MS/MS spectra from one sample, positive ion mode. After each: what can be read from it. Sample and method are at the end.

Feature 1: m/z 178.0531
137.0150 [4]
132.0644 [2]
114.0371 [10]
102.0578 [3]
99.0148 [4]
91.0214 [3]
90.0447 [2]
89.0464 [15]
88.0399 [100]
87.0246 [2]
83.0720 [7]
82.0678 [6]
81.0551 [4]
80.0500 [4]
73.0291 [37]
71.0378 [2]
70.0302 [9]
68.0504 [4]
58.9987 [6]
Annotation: Tentatively S-(1-Propenyl)-cysteine sulfoxide, CC=C[S+]([O-])CC(N)C(=O)O (C6H11NO3S, [M+H]+). Likely class: Carboxylic acids and derivatives. Estimated probability 0.53. Observed at 15 s.
Fragment ions: 73.0291 C3H5O2+; 80.0500 C5H6N+; 88.0399 C3H6NO2+; 114.0371 C5H8NS+
Chance of each structure for C6H11NO3S [M+H]+: S-(1-Propenyl)-cysteine sulfoxide, CC=C[S+]([O-])CC(N)C(=O)O: 53%; something else: 47%

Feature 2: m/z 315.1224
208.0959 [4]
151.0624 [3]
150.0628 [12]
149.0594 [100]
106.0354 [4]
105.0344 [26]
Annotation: Tentatively Diethylene glycol dibenzoate, O=C(OCCOCCOC(=O)c1ccccc1)c1ccccc1 (C18H18O5, [M+H]+). A better scan would help confirm this. Estimated probability 0.62. Observed at 40 s.
Fragment ions: 105.0344 C7H5O+; 149.0594 C9H9O2+
Chance of each structure for C18H18O5 [M+H]+: Diethylene glycol dibenzoate, O=C(OCCOCCOC(=O)c1ccccc1)c1ccccc1: 62%; something else: 38%

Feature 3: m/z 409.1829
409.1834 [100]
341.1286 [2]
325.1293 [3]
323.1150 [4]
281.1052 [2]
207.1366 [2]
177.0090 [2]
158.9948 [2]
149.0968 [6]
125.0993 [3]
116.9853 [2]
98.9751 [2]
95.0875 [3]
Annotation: Best ion formula, uncertain: C19H30NaO8+. A better scan would help confirm this. Observed at 190 s.

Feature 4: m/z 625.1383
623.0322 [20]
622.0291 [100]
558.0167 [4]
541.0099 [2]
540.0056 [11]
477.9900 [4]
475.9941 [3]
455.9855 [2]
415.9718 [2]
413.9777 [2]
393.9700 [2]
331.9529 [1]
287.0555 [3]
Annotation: Best ion formula, uncertain: C27H29O17+. A better scan would help confirm this. Some main peaks are unassigned, so the spectrum may be mixed. Observed at 197 s.

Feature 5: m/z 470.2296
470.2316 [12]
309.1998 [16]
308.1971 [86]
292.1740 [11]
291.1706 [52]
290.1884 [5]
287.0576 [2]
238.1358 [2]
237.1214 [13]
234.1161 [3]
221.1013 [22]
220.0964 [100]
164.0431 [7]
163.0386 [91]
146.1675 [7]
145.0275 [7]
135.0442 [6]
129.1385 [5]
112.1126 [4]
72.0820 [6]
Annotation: Tentatively NCCCN(CCCCNC(=O)C=Cc1ccc(O)c(O)c1)C(=O)C=Cc1ccc(O)c(O)c1 or a related isomer (C25H31N3O6, [M+H]+). Estimated probability 0.52. Observed at 203 s.
Fragment ions: 112.1126 C7H14N+; 129.1385 C7H17N2+; 135.0442 C8H7O2+; 163.0386 C9H7O3+; 220.0964 C12H14NO3+; 291.1706 C16H23N2O3+; 308.1971 C16H26N3O3+; 470.2316 C25H32N3O6+ precursor
Chance of each structure for C25H31N3O6 [M+H]+: Di-caffeoyl-spermidine, O=C(C=Cc1ccc(O)c(O)c1)NCCCCNCCCNC(=O)C=Cc1ccc(O)c(O)c1: 30%; NCCCCN(CCCNC(=O)C=Cc1ccc(O)c(O)c1)C(=O)C=Cc1ccc(O)c(O)c1: 11%; NCCCN(CCCCNC(=O)C=Cc1ccc(O)c(O)c1)C(=O)C=Cc1ccc(O)c(O)c1: 6%; something else: 53%

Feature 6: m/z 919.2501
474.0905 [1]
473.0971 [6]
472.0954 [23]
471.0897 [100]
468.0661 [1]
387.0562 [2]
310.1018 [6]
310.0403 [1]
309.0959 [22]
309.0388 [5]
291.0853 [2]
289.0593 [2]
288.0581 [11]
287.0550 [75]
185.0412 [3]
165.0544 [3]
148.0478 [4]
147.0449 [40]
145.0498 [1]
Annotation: Composition C42H47O23+; not identified further. Likely class: Flavonoids. Estimated probability 1.00. Observed at 241 s.
Fragment ions: 147.0449 C9H7O2+; 287.0550 C15H11O6+; 309.0388 C17H9O6+; 309.0959 C15H17O7+

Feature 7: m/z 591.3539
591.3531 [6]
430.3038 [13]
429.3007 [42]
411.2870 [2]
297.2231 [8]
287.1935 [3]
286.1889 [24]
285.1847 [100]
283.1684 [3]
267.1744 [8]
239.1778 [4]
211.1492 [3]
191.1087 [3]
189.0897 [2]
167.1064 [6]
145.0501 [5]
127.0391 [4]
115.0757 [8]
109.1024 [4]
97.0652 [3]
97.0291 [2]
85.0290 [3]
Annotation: Likely formula C33H50O9 ([M+H]+, ion C33H51O9+). Estimated probability 0.85. Observed at 257 s.
Fragment ions: 115.0757 C6H11O2+; 127.0391 C6H7O3+; 145.0501 C6H9O4+; 167.1064 C10H15O2+; 267.1744 C19H23O+; 285.1847 C19H25O2+; 429.3007 C27H41O4+; 591.3531 C33H51O9+ precursor

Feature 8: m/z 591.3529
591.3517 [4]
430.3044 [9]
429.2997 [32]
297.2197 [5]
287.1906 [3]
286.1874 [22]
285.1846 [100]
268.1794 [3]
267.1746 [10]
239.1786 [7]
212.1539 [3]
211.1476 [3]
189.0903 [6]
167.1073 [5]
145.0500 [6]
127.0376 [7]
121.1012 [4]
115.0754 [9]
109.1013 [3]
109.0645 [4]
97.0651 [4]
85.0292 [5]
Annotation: Likely formula C33H50O9 ([M+H]+, ion C33H51O9+). Likely class: Steroids and steroid derivatives. Estimated probability 0.85. Observed at 258 s.
Fragment ions: 85.0292 C4H5O2+; 115.0754 C6H11O2+; 145.0500 C6H9O4+; 167.1073 C10H15O2+; 189.0903 C12H13O2+; 239.1786 C18H23+; 267.1746 C19H23O+; 285.1846 C19H25O2+; 429.2997 C27H41O4+; 591.3517 C33H51O9+ precursor

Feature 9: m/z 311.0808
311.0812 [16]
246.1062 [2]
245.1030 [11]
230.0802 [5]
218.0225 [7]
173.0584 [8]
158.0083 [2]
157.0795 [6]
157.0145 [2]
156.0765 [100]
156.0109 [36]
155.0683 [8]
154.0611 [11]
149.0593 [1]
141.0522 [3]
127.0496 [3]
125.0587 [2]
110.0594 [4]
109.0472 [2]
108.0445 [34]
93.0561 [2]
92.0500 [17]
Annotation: Likely Sulfadimethoxine, COc1cc(NS(=O)(=O)c2ccc(N)cc2)nc(OC)n1 (C12H14N4O4S, [M+H]+). Likely class: Benzene and substituted derivatives. Estimated probability 0.79. Observed at 263 s.
Fragment ions: 92.0500 C6H6N+ (piece *c1ccc(N)cc1); 108.0445 C6H6NO+; 110.0594 C6H8NO+; 154.0611 C6H8N3O2+ (piece *Nc1cc(OC)nc(OC)n1); 156.0109 C6H6NO2S+ (piece *S(=O)(=O)c1ccc(N)cc1); 156.0765 C6H10N3O2+ (piece *Nc1cc(OC)nc(OC)n1); 218.0225 C6H8N3O4S+ (piece *S(=O)(=O)Nc1cc(OC)nc(OC)n1); 245.1030 C12H13N4O2+; 311.0812 C12H15N4O4S+ precursor
Chance of each structure for C12H14N4O4S [M+H]+: Sulfadimethoxine, COc1cc(NS(=O)(=O)c2ccc(N)cc2)nc(OC)n1: 79%; sulphamoprine, COc1cc(OC)nc(NS(=O)(=O)c2ccc(N)cc2)n1: 9%; Sulfadoxine, COc1ncnc(NS(=O)(=O)c2ccc(N)cc2)c1OC: 5%; something else: 7%

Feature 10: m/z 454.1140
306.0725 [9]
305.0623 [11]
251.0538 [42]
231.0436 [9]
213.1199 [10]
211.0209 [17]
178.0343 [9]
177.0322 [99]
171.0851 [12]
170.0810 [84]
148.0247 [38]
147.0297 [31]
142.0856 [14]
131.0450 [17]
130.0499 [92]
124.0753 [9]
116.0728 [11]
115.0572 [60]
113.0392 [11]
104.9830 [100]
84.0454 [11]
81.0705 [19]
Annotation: Low-mass fragments fit 130.0499 C5H8NO3+, 113.0392 C9H5+, 81.0705 C6H9+. Formula: undetermined. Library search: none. Observed at 270 s.

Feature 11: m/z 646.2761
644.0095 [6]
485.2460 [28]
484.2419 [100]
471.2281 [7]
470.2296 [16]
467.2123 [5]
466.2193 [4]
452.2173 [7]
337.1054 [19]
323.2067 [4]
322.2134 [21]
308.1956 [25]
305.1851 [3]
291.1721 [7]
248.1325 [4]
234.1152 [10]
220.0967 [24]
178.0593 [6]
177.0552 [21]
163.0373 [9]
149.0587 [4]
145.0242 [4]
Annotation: Likely formula C35H39N3O9 ([M+H]+, ion C35H40N3O9+). Likely class: Cinnamic acids and derivatives. Estimated probability 0.95. Observed at 271 s.
Fragment ions: 177.0552 C10H9O3+; 220.0967 C12H14NO3+; 234.1152 C16H14N2+•; 308.1956 C16H26N3O3+; 322.2134 C17H28N3O3+; 452.2173 C25H30N3O5+; 466.2193 C22H32N3O8+; 467.2123 C33H27N2O+; 470.2296 C25H32N3O6+; 471.2281 C29H31N2O4+
Chance of each structure for C35H39N3O9 [M+H]+: COc1cc(C=CC(=O)NCCCN(CCCCNC(=O)C=Cc2ccc(O)c(O)c2)C(=O)C=Cc2ccc(O)c(O)c2)ccc1O: 27%; COc1cc(C=CC(=O)NCCCCN(CCCNC(=O)C=Cc2ccc(O)c(O)c2)C(=O)C=Cc2ccc(O)c(O)c2)ccc1O (in silico): 9%; something else: 64%

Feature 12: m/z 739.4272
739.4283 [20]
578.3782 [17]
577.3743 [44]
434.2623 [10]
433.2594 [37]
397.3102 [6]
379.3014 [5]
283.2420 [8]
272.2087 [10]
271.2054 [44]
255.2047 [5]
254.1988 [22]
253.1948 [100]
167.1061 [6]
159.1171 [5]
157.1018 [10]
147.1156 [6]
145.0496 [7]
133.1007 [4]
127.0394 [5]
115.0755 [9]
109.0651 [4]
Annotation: Tentatively CC(CCC1(O)OC2CC3C4CC=C5CC(OC6OC(CO)C(O)C(O)C6O)CCC5(C)C4CCC3(C)C2C1C)COC1OC(CO)C(O)C(O)C1O or a related isomer (C39H64O14, [M+H-H2O]+). Likely class: Steroids and steroid derivatives. Estimated probability 0.51. Observed at 275 s.
Fragment ions: 115.0755 C6H11O2+; 127.0394 C6H7O3+; 145.0496 C6H9O4+; 157.1018 C12H13+; 159.1171 C12H15+; 167.1061 C10H15O2+; 253.1948 C19H25+; 271.2054 C19H27O+; 283.2420 C21H31+; 379.3014 C27H39O+; 397.3102 C27H41O2+; 433.2594 C25H37O6+; 577.3743 C33H53O8+; 739.4283 C39H63O13+ precursor
Chance of each structure: CC(CCC1(O)OC2CC3C4CC=C5CC(OC6OC(CO)C(O)C(O)C6O)CCC5(C)C4CCC3(C)C2C1C)COC1OC(CO)C(O)C(O)C1O as [M+H-H2O]+: 13%; Funkioside C, CC1CCC2(OC1)OC1CC3C4CC=C5CC(OC6OC(CO)C(OC7OC(CO)C(O)C(O)C7O)C(O)C6O)CCC5(C)C4CCC3(C)C1C2C as [M+H]+: 13%; Melongoside F, CC1CCC2(OC1)OC1CC3C4CC=C5CC(OC6OC(CO)C(O)C(O)C6OC6OC(CO)C(O)C(O)C6O)CCC5(C)C4CCC3(C)C1C2C as [M+H]+: 7%; CC1CCC2(OC1)OC1CC3C4CC=C5CC(OC6OC(CO)C(O)C(OC7OC(CO)C(O)C(O)C7O)C6O)CCC5(C)C4CCC3(C)C1C2C as [M+H]+: 4%; something else: 63%

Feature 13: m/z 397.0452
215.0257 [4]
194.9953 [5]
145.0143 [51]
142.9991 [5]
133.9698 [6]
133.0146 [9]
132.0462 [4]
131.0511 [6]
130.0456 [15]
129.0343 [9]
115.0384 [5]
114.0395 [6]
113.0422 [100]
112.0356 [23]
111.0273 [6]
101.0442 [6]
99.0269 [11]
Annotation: Formula candidates: C14H13N4O8S+, score 0.42. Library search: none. Observed at 311 s.

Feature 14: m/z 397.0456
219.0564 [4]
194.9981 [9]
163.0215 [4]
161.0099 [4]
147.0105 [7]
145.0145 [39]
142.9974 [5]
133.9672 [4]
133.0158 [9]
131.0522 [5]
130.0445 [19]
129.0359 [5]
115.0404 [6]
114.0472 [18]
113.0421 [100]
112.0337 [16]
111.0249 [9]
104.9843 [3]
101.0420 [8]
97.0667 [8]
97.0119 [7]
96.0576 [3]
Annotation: Low-mass fragments fit 142.9974 C5H3O5+. Formula candidates: C14H13N4O8S+, score 0.18. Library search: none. Observed at 319 s.

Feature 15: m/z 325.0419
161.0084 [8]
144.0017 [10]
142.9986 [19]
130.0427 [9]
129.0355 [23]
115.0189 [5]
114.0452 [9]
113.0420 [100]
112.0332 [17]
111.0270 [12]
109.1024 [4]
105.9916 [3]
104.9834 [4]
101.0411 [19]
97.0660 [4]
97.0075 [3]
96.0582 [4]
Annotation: Formula candidates: C12H13N4O3S2+, score 0.23. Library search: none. Observed at 324 s.

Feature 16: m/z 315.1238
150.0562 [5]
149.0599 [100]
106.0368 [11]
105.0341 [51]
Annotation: Likely Diethylene glycol dibenzoate, O=C(OCCOCCOC(=O)c1ccccc1)c1ccccc1 or a close isomer (C18H18O5, [M+H]+). Estimated probability 0.89. Observed at 343 s.
Fragment ions: 105.0341 C7H5O+; 149.0599 C9H9O2+
Chance of each structure for C18H18O5 [M+H]+: Diethylene glycol dibenzoate, O=C(OCCOCCOC(=O)c1ccccc1)c1ccccc1: 46%; something else: 54%

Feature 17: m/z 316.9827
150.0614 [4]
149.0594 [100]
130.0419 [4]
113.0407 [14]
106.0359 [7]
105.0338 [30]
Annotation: Formula candidates: C10H11ClKO7+, score 0.09. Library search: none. Observed at 349 s.

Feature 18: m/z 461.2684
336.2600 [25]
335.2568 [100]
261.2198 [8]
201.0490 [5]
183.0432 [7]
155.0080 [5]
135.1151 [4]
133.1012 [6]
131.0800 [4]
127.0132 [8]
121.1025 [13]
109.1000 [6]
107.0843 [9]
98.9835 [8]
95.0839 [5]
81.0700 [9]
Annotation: Low-mass fragments fit 133.1012 C10H13+, 81.0700 C6H9+. Formula: undetermined. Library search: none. Observed at 424 s.

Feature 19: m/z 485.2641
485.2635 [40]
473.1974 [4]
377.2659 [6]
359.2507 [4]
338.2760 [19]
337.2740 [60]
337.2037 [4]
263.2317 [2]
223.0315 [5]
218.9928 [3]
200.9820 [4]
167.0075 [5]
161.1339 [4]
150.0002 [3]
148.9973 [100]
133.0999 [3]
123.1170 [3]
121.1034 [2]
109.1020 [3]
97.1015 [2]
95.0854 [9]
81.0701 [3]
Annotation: Tentatively CCCCCC=CCC=CCCCCCCCC(=O)OCC(O)COP(=O)(O)OCC or a related isomer (C23H43O7P, [M+Na]+). Estimated probability 0.52. Observed at 447 s.
Fragment ions: 95.0854 C7H11+; 148.9973 C2H7NaO4P+; 167.0075 C2H9NaO5P+; 337.2740 C21H37O3+; 377.2659 C21H38NaO4+; 485.2635 C23H43NaO7P+ precursor
Chance of each structure for C23H43O7P [M+Na]+: CCCCCC=CCC=CCCCCCCCC(=O)OCC(O)COP(=O)(O)OCC: 35%; CCCCCC=CCC=CCCCCCCCC(=O)OCC(O)COP(=O)(OC)OC (in silico): 7%; something else: 58%

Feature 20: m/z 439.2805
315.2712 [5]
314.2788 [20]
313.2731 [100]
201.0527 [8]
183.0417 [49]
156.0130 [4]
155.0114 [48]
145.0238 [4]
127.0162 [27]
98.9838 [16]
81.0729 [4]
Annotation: Tentatively CCCCCCCCCCCCCCCC(=O)OCC(O)COP(=O)(O)OCC or a related isomer (C21H43O7P, [M+H]+). Likely class: Glycerophospholipids. Estimated probability 0.69. Observed at 472 s.
Fragment ions: 98.9838 H4O4P+; 127.0162 C2H8O4P+; 155.0114 C3H8O5P+; 183.0417 C5H12O5P+; 201.0527 C5H14O6P+; 313.2731 C19H37O3+
Chance of each structure for C21H43O7P [M+H]+: CCCCCCCCCCCCCCCC(=O)OCC(O)COP(=O)(O)OCC: 69%; CCCCCCCCCCCCCCCC(=O)OCC(O)COP(=O)(OC)OC: 7%; something else: 24%

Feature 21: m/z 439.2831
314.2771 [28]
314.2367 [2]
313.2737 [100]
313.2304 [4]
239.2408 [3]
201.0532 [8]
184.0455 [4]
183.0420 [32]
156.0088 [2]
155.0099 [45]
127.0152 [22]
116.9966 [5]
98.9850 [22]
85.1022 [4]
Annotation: Tentatively CCCCCCCCCCCCCCCC(=O)OCC(O)COP(=O)(O)OCC or a related isomer (C21H43O7P, [M+H]+). Likely class: Glycerophospholipids. Estimated probability 0.69. Observed at 474 s.
Fragment ions: 98.9850 H4O4P+; 127.0152 C2H8O4P+; 155.0099 C3H8O5P+; 183.0420 C5H12O5P+; 201.0532 C5H14O6P+; 313.2737 C19H37O3+
Chance of each structure for C21H43O7P [M+H]+: CCCCCCCCCCCCCCCC(=O)OCC(O)COP(=O)(O)OCC: 69%; CCCCCCCCCCCCCCCC(=O)OCC(O)COP(=O)(OC)OC: 7%; something else: 24%

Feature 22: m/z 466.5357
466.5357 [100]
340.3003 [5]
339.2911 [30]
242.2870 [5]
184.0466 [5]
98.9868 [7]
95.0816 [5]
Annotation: Best ion formula, uncertain: C32H68N+. A better scan would help confirm this. Observed at 476 s.

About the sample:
Source given for the study: food metagenome
Mass spectrometer: maXis
Method: dilution 1x
Material: chive blossom
Title: GFOP - subsets - Qemistree
